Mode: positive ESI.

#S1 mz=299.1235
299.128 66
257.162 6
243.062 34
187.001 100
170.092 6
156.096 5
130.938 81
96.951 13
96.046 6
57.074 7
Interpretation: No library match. No formula scored well. Mass differences fit C4H8 to 243.062. By mass alone: 170.092 C7H12N3O2+. Elutes at 17.9 min.

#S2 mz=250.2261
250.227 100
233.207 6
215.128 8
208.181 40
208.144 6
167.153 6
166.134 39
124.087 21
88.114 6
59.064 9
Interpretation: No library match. No formula scored well. Mass differences fit C3H6 to 208.181. Elutes at 15.5 min.

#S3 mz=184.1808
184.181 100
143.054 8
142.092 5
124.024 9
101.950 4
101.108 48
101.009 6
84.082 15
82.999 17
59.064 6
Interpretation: Ion formula probably C10H22N3+. The call may need more than this one scan. Elutes at 15.3 min.

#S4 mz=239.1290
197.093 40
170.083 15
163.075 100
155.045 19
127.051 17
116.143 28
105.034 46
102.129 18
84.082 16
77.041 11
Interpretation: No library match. No formula scored well. Elutes at 13.7 min.

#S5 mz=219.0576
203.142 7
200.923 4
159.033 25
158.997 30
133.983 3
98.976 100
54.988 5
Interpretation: Reads as metal adduct ion. Elutes at 14.9 min.

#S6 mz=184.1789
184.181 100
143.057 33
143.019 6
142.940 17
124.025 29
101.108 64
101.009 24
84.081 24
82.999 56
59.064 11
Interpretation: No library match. No formula scored well. Elutes at 18.0 min.

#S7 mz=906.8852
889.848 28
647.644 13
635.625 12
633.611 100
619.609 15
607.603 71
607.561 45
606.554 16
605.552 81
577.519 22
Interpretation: Ion formula probably C58H116NO5+. Elutes at 11.5 min.

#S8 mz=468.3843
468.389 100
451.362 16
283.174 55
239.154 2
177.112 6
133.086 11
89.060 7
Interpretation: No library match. No formula scored well. By mass alone: 133.086 C6H13O3+, 89.060 C4H9O2+. Commonly read as 133.086 (polyethylene glycol unit), though other structures fit. Elutes at 14.5 min.

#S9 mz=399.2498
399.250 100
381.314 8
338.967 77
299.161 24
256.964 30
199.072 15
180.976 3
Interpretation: Ion formula C18H40O7P+; adduct and structure open. Elutes at 18.7 min.

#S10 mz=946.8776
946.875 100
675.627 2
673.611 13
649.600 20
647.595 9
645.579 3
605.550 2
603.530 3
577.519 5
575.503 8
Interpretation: Ion formula probably C60H116NO6+. The call may need more than this one scan. Elutes at 11.2 min.
Peak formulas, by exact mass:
  575.503: C37H67O4+
  577.519: C37H69O4+
  605.550: C39H73O4+
  645.579: C42H77O4+
  647.595: C42H79O4+
  673.611: C44H81O4+
  675.627: C44H83O4+
  946.875: C60H116NO6+ precursor

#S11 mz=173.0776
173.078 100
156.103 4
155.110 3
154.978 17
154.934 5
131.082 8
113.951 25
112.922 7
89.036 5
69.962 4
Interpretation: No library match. No formula scored well. By mass alone: 131.082 C5H11N2O2+. Elutes at 18.4 min.

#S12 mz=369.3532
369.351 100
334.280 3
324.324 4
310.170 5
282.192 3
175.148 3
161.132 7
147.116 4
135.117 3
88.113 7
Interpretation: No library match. No formula scored well. By mass alone: 161.132 C12H17+, 147.116 C11H15+, 135.117 C10H15+, 88.113 C5H14N+. Elutes at 15.1 min.

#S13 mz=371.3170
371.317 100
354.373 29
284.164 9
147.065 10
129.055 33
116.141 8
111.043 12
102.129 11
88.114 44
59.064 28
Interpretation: Ion formula probably C22H43O4+. Elutes at 13.6 min.

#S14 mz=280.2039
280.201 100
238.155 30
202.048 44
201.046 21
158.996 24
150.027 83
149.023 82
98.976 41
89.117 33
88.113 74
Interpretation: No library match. No formula scored well. Elutes at 16.2 min.

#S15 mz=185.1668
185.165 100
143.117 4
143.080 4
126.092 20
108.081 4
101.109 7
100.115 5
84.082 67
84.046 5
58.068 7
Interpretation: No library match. No formula scored well. By mass alone: 126.092 C7H12NO+. Elutes at 15.0 min.

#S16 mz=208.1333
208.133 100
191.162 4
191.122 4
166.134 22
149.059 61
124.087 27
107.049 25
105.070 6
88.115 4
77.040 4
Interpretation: Ion formula C12H18NO2+; adduct and structure open. Elutes at 17.8 min.

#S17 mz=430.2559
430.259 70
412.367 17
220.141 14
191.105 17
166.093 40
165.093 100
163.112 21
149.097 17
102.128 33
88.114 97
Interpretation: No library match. No formula scored well. By mass alone: 102.128 C6H16N+. Elutes at 11.1 min.

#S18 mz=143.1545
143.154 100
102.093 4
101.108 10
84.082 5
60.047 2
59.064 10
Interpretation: Ion C8H19N2+, likely [M+H]+ of C8H18N2; structure open. Elutes at 16.0 min.

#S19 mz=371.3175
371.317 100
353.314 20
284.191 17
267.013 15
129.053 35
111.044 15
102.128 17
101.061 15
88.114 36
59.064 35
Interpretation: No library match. No formula scored well. By mass alone: 111.044 C6H7O2+, 102.128 C6H16N+. Elutes at 14.9 min.

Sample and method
Method: positive mode
Run type: pooled QC
Project: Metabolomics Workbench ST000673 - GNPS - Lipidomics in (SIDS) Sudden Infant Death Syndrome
